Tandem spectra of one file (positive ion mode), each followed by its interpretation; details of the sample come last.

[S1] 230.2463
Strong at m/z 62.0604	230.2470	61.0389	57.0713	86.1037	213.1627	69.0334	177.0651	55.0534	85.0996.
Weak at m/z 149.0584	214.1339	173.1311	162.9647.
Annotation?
Ion formula probably C14H32NO+. May be an in-source fragment. Retention time: 7.9 min.

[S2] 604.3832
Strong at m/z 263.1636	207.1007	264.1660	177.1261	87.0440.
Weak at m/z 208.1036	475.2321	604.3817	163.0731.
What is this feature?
Likely Cc1cc(CCC(=O)OCCOCCOCCOC(=O)CCc2cc(C)c(O)c(C(C)(C)C)c2)cc(C(C)(C)C)c1O (C34H50O8, [M+NH4]+). Estimated probability 0.74. Retention time: 8.3 min.
Peak assignments: 87.0440 = C4H7O2+; 207.1007 = C12H15O3+; 263.1636 = C16H23O3+ (*CCOC(=O)CCc1cc(C)c(O)c(C(C)(C)C)c1); 475.2321 = C26H35O8+ (C8H19N lost); 604.3817 = precursor
Structure candidates for C34H50O8 [M+NH4]+, most likely first: Cc1cc(CCC(=O)OCCOCCOCCOC(=O)CCc2cc(C)c(O)c(C(C)(C)C)c2)cc(C(C)(C)C)c1O 0.74; Cc1cc(O)c(C(C)(C)C)cc1CCC(=O)OCCOCCOCCOC(=O)CCc1cc(C(C)(C)C)c(O)cc1C 0.05; none of these 0.21

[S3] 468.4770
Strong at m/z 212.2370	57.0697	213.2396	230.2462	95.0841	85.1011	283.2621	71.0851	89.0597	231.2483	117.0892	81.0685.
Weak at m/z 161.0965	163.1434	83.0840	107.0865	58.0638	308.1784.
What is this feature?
Ion formula probably C30H62NO2+. A better scan would help confirm this. Estimated probability 0.81. Retention time: 7.4 min.
Peak assignments: 57.0697 = C4H9+; 71.0851 = C5H11+; 85.1011 = C6H13+; 212.2370 = C14H30N+; 283.2621 = C18H35O2+ (C12H27N lost)

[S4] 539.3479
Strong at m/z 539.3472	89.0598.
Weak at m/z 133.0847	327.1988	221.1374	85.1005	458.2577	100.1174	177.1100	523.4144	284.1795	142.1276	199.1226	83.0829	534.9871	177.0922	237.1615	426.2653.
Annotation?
By mass alone: 89.0598 C4H9O2+, 85.1005 C6H13+. Formula: undetermined. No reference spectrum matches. Retention time: 6.6 min.

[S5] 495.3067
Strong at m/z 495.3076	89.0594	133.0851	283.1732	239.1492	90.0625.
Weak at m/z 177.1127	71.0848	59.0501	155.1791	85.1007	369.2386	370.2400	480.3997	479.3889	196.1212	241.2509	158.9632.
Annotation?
By mass alone: 155.1791 C11H23+, 89.0594 C4H9O2+, 85.1007 C6H13+, 71.0848 C5H11+. Formula: undetermined. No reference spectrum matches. Retention time: 6.5 min.

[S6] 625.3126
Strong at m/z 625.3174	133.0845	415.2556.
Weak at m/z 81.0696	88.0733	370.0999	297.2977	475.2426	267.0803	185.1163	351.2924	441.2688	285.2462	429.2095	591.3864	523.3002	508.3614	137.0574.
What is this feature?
Ion formula probably C34H50KO8+. This ion alone may not settle the call. Retention time: 8.5 min.

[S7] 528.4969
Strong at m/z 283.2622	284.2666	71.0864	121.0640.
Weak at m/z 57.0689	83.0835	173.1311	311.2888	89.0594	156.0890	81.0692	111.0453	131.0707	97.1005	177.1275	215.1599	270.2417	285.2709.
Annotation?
The ion is C32H66NO4+. A better scan would help confirm this. Estimated probability 0.91. Retention time: 7.7 min.
Peak assignments: 57.0689 = C4H9+; 71.0864 = C5H11+; 81.0692 = C6H9+; 97.1005 = C7H13+; 121.0640 = C8H9O+; 131.0707 = C6H11O3+; 177.1275 = C12H17O+; 283.2622 = C18H35O2+

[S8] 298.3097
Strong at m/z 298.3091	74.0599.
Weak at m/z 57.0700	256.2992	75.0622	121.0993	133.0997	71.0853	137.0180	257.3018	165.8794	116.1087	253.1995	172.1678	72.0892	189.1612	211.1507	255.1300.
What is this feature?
Ion C19H40NO+, likely [M+H]+ of C19H39NO; structure open. A better scan would help confirm this. Estimated probability 0.79. Retention time: 8.1 min.
Peak assignments: 57.0700 = C4H9+; 71.0853 = C5H11+; 74.0599 = C3H8NO+; 256.2992 = C17H38N+ (C2H2O lost); 298.3091 = precursor
Structure candidates for C19H39NO [M+H]+, most likely first: nonadecanamide, CCCCCCCCCCCCCCCCCCC(N)=O 0.34; none of these 0.66

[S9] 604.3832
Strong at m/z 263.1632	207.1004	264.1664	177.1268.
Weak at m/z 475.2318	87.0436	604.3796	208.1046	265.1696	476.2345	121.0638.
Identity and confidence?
Likely Cc1cc(CCC(=O)OCCOCCOCCOC(=O)CCc2cc(C)c(O)c(C(C)(C)C)c2)cc(C(C)(C)C)c1O (C34H50O8, [M+NH4]+). Likely class: Benzene and substituted derivatives. Estimated probability 0.74. Retention time: 7.8 min.
Peak assignments: 87.0436 = C4H7O2+; 121.0638 = C8H9O+; 177.1268 = C12H17O+ (*Cc1cc(C)c(O)c(C(C)(C)C)c1); 207.1004 = C12H15O3+; 263.1632 = C16H23O3+ (*CCOC(=O)CCc1cc(C)c(O)c(C(C)(C)C)c1); 475.2318 = C26H35O8+ (C8H19N lost); 604.3796 = precursor
Structure candidates for C34H50O8 [M+NH4]+, most likely first: Cc1cc(CCC(=O)OCCOCCOCCOC(=O)CCc2cc(C)c(O)c(C(C)(C)C)c2)cc(C(C)(C)C)c1O 0.74; Cc1cc(O)c(C(C)(C)C)cc1CCC(=O)OCCOCCOCCOC(=O)CCc1cc(C(C)(C)C)c(O)cc1C 0.05; none of these 0.21

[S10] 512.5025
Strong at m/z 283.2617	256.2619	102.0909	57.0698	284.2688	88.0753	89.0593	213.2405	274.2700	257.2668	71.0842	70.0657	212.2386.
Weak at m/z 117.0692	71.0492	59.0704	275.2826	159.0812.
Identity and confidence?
Ion formula probably C32H66NO3+. Estimated probability 0.77. Retention time: 7.7 min.
Peak assignments: 57.0698 = C4H9+; 70.0657 = C4H8N+; 71.0492 = C4H7O+; 88.0753 = C4H10NO+; 102.0909 = C5H12NO+; 117.0692 = C9H9+; 256.2619 = C16H34NO+; 283.2617 = C18H35O2+

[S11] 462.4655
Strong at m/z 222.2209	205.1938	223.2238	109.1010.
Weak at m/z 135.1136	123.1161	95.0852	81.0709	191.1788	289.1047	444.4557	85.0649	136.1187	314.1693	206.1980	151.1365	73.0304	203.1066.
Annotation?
Ion formula probably C31H60NO+. A better scan would help confirm this. Estimated probability 0.80. Retention time: 6.9 min.
Peak assignments: 85.0649 = C5H9O+; 95.0852 = C7H11+; 109.1010 = C8H13+; 123.1161 = C9H15+; 191.1788 = C14H23+; 205.1938 = C15H25+; 222.2209 = C15H28N+; 444.4557 = C31H58N+ (H2O lost)
Structure candidates for C31H59NO [M+H]+, most likely first: 1-[2-(methylamino)-2-adamantyl]icosan-2-ol, CCCCCCCCCCCCCCCCCCC(O)CC1(NC)C2CC3CC(C2)CC1C3 0.21; CCCCC(CC)CC1CCC(C2CCC(C3CCC(CCC(N)O)CC3)C(CC)C2)CC1 0.04; none of these 0.75

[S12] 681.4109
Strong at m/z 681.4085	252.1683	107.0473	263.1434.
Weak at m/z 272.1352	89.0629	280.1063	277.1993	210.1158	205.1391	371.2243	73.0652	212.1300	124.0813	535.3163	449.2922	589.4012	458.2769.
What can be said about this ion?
Likely Fucoxanthin, CC(=O)OC1CC(C)(C)C(=C=CC(C)=CC=CC(C)=CC=CC=C(C)C=CC=C(C)C(=O)CC23OC2(C)CC(O)CC3(C)C)C(C)(O)C1 (C42H58O6, [M+Na]+). Likely class: Prenol lipids. A better scan would help confirm this. Estimated probability 0.70. Retention time: 6.7 min.
Peak assignments: 73.0652 = C4H9O+; 107.0473 = C5H8NaO+; 263.1434 = C19H19O+; 277.1993 = C14H29O5+; 280.1063 = C16H17NaO3+•; 458.2769 = C29H39NaO3+•; 535.3163 = C35H44NaO3+ (C7H14O3 lost); 681.4085 = precursor
Structure candidates for C42H58O6 [M+Na]+, most likely first: Fucoxanthin, CC(=O)OC1CC(C)(C)C(=C=CC(C)=CC=CC(C)=CC=CC=C(C)C=CC=C(C)C(=O)CC23OC2(C)CC(O)CC3(C)C)C(C)(O)C1 0.70; CC(=O)OC1CC(C)(C)C2(C=CC(C)=CC=CC(C)=CC=CC=C(C)C=CC=C(C)C(=O)CC34OC3(C)CC(O)CC4(C)C)OC2(C)C1 0.03; none of these 0.27

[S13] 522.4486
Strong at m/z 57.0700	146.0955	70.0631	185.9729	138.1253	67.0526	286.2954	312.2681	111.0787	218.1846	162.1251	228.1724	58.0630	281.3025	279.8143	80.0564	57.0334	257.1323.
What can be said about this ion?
Ion C30H61NNaO4+, likely [M+Na]+ of C30H61NO4; structure open. This ion alone may not settle the call. Estimated probability 0.83. Retention time: 8.2 min.
Peak assignments: 57.0334 = C3H5O+; 57.0700 = C4H9+; 111.0787 = C5H12NaO+; 138.1253 = C7H17NNa+; 146.0955 = C10H12N+; 162.1251 = C9H17NNa+

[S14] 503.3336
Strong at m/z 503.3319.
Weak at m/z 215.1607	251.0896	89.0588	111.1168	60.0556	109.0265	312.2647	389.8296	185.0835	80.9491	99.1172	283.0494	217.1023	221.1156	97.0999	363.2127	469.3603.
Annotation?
Ion formula probably C28H48NaO6+. A better scan would help confirm this. Estimated probability 0.71. Retention time: 8.0 min.
Peak assignments: 99.1172 = C7H15+; 109.0265 = C4H6NaO2+; 111.1168 = C8H15+; 217.1023 = C17H13+; 221.1156 = C11H18NaO3+; 251.0896 = C11H16NaO5+; 363.2127 = C19H32NaO5+ (C9H16O lost); 503.3319 = precursor

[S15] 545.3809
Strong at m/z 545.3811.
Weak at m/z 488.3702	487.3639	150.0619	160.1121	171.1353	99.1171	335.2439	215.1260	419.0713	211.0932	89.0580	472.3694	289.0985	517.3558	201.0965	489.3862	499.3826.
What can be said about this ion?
By mass alone: 160.1121 C11H14N+, 99.1171 C7H15+. Formula: undetermined. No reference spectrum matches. Retention time: 7.7 min.

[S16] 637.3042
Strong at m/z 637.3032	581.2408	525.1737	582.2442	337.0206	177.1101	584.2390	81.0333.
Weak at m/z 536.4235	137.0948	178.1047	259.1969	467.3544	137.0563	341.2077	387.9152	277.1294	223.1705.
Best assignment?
Ion formula probably C23H46N6NaO13+. A better scan would help confirm this. Estimated probability 0.74. Retention time: 7.7 min.
Peak assignments: 81.0333 = C5H5O+; 137.0948 = C7H11N3+•; 525.1737 = C15H30N6NaO13+ (C8H16 lost); 581.2408 = C19H38N6NaO13+ (C4H8 lost); 637.3032 = precursor

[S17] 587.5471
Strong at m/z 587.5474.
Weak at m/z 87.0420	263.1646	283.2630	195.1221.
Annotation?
Ion formula probably C36H72N2NaO2+. This ion alone may not settle the call. Retention time: 9.8 min.

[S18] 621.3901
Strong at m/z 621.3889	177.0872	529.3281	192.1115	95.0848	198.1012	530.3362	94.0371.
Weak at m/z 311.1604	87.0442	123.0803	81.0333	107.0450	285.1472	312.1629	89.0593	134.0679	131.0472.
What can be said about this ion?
By mass alone: 95.0848 C7H11+, 89.0593 C4H9O2+, 87.0442 C4H7O2+. Formula: undetermined. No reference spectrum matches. Retention time: 7.4 min.

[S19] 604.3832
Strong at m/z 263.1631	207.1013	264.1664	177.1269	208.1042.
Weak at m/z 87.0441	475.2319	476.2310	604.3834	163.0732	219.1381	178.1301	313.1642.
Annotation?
Likely Cc1cc(CCC(=O)OCCOCCOCCOC(=O)CCc2cc(C)c(O)c(C(C)(C)C)c2)cc(C(C)(C)C)c1O (C34H50O8, [M+NH4]+). Likely class: Benzene and substituted derivatives. Estimated probability 0.74. Retention time: 6.6 min.
Peak assignments: 87.0441 = C4H7O2+; 177.1269 = C12H17O+ (*Cc1cc(C)c(O)c(C(C)(C)C)c1); 207.1013 = C12H15O3+; 219.1381 = C14H19O2+ (*C(=O)CCc1cc(C)c(O)c(C(C)(C)C)c1); 263.1631 = C16H23O3+ (*CCOC(=O)CCc1cc(C)c(O)c(C(C)(C)C)c1); 475.2319 = C26H35O8+ (C8H19N lost); 604.3834 = precursor
Structure candidates for C34H50O8 [M+NH4]+, most likely first: Cc1cc(CCC(=O)OCCOCCOCCOC(=O)CCc2cc(C)c(O)c(C(C)(C)C)c2)cc(C(C)(C)C)c1O 0.74; Cc1cc(O)c(C(C)(C)C)cc1CCC(=O)OCCOCCOCCOC(=O)CCc1cc(C(C)(C)C)c(O)cc1C 0.05; none of these 0.21

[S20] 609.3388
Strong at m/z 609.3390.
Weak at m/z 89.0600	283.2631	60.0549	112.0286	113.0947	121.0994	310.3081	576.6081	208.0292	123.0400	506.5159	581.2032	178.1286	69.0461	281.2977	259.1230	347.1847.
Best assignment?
Ion formula probably C34H50NaO8+. A better scan would help confirm this. Retention time: 9.0 min.

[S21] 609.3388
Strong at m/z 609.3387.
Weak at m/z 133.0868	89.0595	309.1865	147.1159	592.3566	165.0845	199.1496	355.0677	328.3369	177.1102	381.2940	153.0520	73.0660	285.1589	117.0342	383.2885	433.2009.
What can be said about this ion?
Ion formula probably C34H50NaO8+. A better scan would help confirm this. Retention time: 7.6 min.

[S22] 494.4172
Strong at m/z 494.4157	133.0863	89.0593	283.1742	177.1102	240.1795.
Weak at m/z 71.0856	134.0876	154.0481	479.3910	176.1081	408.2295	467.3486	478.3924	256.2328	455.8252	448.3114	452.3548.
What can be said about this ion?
Ion formula probably C28H57NNaO4+. This ion alone may not settle the call. Retention time: 7.0 min.

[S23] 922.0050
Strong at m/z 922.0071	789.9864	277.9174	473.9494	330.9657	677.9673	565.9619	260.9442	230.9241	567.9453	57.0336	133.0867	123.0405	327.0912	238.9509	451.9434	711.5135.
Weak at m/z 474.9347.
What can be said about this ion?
By mass alone: 133.0867 C6H13O3+, 57.0336 C3H5O+. Formula: undetermined. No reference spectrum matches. Retention time: 6.7 min.

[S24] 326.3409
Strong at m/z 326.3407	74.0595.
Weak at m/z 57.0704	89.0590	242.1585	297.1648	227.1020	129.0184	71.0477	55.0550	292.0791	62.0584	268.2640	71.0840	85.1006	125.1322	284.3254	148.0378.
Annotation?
Ion C21H44NO+, likely [M+H]+ of C21H43NO; structure open. Likely class: Carboxylic acids and derivatives. A better scan would help confirm this. Estimated probability 0.87. Retention time: 9.4 min.
Peak assignments: 55.0550 = C4H7+; 57.0704 = C4H9+; 74.0595 = C3H8NO+; 85.1006 = C6H13+; 125.1322 = C9H17+; 268.2640 = C17H34NO+ (C4H10 lost); 326.3407 = precursor
Structure candidates for C21H43NO [M+H]+, most likely first: N-methyl-N-octadecylacetamide, CCCCCCCCCCCCCCCCCCN(C)C(C)=O 0.44; none of these 0.56

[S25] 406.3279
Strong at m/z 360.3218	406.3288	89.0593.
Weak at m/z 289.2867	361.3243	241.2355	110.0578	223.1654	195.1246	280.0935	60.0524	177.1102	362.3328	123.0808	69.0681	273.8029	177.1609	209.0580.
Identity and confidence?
Ion formula probably C23H45NNaO3+. This ion alone may not settle the call. Estimated probability 0.51. Retention time: 7.5 min.
Peak assignments: 110.0578 = C4H9NNaO+; 123.0808 = C8H11O+; 360.3218 = C22H43NNaO+ (CH2O2 lost); 406.3288 = precursor

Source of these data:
Sample origin: Tunicata
Acquired on: 6545 Q-TOF LC/MS
Preparation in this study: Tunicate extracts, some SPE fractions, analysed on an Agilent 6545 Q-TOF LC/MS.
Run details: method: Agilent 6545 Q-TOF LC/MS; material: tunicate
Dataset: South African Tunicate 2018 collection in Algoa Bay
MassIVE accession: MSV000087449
